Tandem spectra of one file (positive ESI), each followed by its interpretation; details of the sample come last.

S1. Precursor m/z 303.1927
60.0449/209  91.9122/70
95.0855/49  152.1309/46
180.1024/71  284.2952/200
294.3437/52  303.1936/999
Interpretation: By mass alone: 95.0855 C7H11+, 60.0449 C2H6NO+. No confident formula. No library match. Observed at 366 s.

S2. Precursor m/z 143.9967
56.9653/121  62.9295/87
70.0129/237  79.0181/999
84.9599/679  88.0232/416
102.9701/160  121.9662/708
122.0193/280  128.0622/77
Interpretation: By mass alone: 79.0181 C5H3O+. No confident formula. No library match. Observed at 321 s.

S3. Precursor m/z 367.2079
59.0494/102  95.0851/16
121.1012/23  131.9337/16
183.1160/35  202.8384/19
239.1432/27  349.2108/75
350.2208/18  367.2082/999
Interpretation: Likely formula C18H32O6 ([M+Na]+, ion C18H32NaO6+). This scan alone may not settle the call. Estimated probability 0.77. Observed at 230 s.
Peak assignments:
  m/z 367.2082 precursor
  m/z 239.1432 C17H19O+
  m/z 183.1160 C14H15+
  m/z 121.1012 C9H13+
  m/z 95.0851 C7H11+
  m/z 59.0494 C3H7O+

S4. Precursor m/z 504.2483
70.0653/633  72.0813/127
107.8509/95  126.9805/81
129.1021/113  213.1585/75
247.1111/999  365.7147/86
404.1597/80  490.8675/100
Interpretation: By mass alone: 129.1021 C6H13N2O+, 72.0813 C4H10N+, 70.0653 C4H8N+. Commonly read as 70.0653 (proline immonium), though other structures fit. No confident formula. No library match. Observed at 134 s.

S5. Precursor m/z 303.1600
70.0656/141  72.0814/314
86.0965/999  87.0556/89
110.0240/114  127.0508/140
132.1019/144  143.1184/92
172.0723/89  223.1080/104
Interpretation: By mass alone: 143.1184 C7H15N2O+, 132.1019 C6H14NO2+, 127.0508 C5H7N2O2+, 110.0240 C5H4NO2+, 87.0556 C3H7N2O+, 86.0965 C5H12N+, 72.0814 C4H10N+, 70.0656 C4H8N+. Commonly read as 86.0965 (leucine or isoleucine immonium), though other structures fit. No confident formula. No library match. Observed at 39 s.

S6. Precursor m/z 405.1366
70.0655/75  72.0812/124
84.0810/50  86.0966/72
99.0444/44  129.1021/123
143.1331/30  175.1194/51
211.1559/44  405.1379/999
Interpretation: By mass alone: 129.1021 C6H13N2O+, 99.0444 C5H7O2+, 86.0966 C5H12N+, 84.0810 C5H10N+, 72.0812 C4H10N+, 70.0655 C4H8N+. Commonly read as 86.0966 (leucine or isoleucine immonium), 84.0810 (lysine or pipecolate immonium), 70.0655 (proline immonium), though other structures fit. No confident formula. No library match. Observed at 26 s.

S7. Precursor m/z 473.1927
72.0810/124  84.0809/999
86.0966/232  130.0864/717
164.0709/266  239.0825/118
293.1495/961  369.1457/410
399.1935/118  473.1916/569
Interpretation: Precursor loses C2H2O3 to 399.1935. By mass alone: 130.0864 C6H12NO2+, 86.0966 C5H12N+, 84.0809 C5H10N+, 72.0810 C4H10N+. Commonly read as 86.0966 (leucine or isoleucine immonium), 84.0809 (lysine or pipecolate immonium), though other structures fit. Candidate ion formulas, none certain: C24H29N2O8+ 0.09. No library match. Observed at 188 s.

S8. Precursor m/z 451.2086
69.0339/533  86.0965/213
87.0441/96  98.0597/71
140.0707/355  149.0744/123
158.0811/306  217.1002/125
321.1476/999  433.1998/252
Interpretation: Precursor loses H2O to 433.1998. By mass alone: 158.0811 C7H12NO3+, 140.0707 C7H10NO2+, 98.0597 C5H8NO+, 87.0441 C4H7O2+, 86.0965 C5H12N+, 69.0339 C4H5O+. Commonly read as 86.0965 (leucine or isoleucine immonium), though other structures fit. No confident formula. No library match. Observed at 187 s.

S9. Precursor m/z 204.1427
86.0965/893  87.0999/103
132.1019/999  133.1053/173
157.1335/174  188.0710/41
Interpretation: Likely formula C10H21NOS ([M+H]+, ion C10H22NOS+). Much of the strong signal is not assigned to this ion. Observed at 69 s.

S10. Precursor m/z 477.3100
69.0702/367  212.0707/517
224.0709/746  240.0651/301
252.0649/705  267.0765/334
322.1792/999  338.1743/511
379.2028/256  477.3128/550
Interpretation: By mass alone: 69.0702 C5H9+. Candidate ion formulas, none certain: C30H41N2O3+ 0.25. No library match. Observed at 593 s.

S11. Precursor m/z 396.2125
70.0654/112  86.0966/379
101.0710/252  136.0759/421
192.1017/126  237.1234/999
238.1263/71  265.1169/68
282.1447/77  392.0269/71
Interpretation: [M+H]+ of C19H29N3O6; a weak lead is Thr-Tyr-Ile, CCC(C)C(NC(=O)C(Cc1ccc(O)cc1)NC(=O)C(N)C(C)O)C(=O)O or something close to it. Estimated probability 0.52. Observed at 147 s.
Peak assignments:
  m/z 282.1447 C13H20N3O4+
  m/z 237.1234 C12H17N2O3+
  m/z 192.1017 C11H14NO2+
  m/z 136.0759 C8H10NO+
  m/z 101.0710 C4H9N2O+
  m/z 86.0966 C5H12N+
  m/z 70.0654 C4H8N+

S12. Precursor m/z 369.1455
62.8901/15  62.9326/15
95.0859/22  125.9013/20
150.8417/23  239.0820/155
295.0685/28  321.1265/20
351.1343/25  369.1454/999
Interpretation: Precursor loses H2O to 351.1343. By mass alone: 95.0859 C7H11+. Candidate ion formulas, none certain: C20H21N2O5+ 0.33. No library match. Observed at 192 s.

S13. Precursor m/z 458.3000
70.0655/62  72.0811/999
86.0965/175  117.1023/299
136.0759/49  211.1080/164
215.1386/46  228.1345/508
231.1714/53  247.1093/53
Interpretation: By mass alone: 117.1023 C5H13N2O+, 86.0965 C5H12N+, 72.0811 C4H10N+, 70.0655 C4H8N+. Commonly read as 86.0965 (leucine or isoleucine immonium), though other structures fit. Candidate ion formulas, none certain: C26H40N3O4+ 0.10. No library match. Observed at 162 s.

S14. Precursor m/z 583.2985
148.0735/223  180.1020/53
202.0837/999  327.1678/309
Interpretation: Candidate ion formulas, none certain: C25H48N2O11P+ 0.17. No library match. Observed at 314 s.

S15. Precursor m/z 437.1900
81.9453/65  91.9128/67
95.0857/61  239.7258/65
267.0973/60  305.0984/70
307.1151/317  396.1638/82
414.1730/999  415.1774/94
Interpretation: By mass alone: 95.0857 C7H11+. No confident formula. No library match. Observed at 419 s.

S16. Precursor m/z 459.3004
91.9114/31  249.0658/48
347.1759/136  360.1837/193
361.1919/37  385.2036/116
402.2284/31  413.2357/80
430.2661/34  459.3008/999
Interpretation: Candidate ion formulas, none certain: C30H39N2O2+ 0.48. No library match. Observed at 594 s.

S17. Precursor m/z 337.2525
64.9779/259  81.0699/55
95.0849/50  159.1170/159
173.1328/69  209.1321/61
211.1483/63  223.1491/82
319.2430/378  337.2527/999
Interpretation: Best ion formula, uncertain: C24H33O+. Estimated probability 0.74. Observed at 428 s.
Peak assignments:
  m/z 337.2527 precursor
  m/z 319.2430 C24H31+ (loss of H2O)
  m/z 223.1491 C17H19+
  m/z 211.1483 C16H19+
  m/z 209.1321 C16H17+
  m/z 173.1328 C13H17+
  m/z 159.1170 C12H15+
  m/z 95.0849 C7H11+
  m/z 81.0699 C6H9+

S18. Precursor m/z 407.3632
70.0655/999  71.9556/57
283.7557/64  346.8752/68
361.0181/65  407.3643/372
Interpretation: Best ion formula, uncertain: C25H47N2O2+. Estimated probability 0.84. Observed at 453 s.
Peak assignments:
  m/z 407.3643 precursor
  m/z 70.0655 C4H8N+

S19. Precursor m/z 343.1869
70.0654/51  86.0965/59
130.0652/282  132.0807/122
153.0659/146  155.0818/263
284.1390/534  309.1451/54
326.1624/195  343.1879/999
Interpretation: [M+H]+ of C17H22N6O2; a weak lead is NC(N)=NCCCC1NC(=O)C(Cc2c[nH]c3ccccc23)NC1=O or something close to it. Class: Indoles and derivatives. Estimated probability 0.56. Observed at 57 s.
Peak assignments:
  m/z 343.1879 precursor
  m/z 326.1624 C17H20N5O2+ (loss of NH3)
  m/z 309.1451 C16H17N6O+ (loss of CH6O)
  m/z 284.1390 C16H18N3O2+ (loss of CH5N3)
  m/z 155.0818 C7H11N2O2+
  m/z 153.0659 C7H9N2O2+
  m/z 132.0807 C9H10N+
  m/z 130.0652 C9H8N+
  m/z 86.0965 C5H12N+
  m/z 70.0654 C4H8N+
Possible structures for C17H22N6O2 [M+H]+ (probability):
  56% NC(N)=NCCCC1NC(=O)C(Cc2c[nH]c3ccccc23)NC1=O
  44% none of these

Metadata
Organism: Rattus norvegicus
Acquired on: Q Exactive
Study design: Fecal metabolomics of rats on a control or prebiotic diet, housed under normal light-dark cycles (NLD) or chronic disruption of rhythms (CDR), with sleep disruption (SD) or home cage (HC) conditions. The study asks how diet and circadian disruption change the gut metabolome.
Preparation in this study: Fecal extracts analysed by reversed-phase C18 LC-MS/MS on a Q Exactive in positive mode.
Run details: treatment: prebiotic diet; material: feces; setting: chronic disruption of rhythms
Study: ONR Primary - Rat - fecal
Accession: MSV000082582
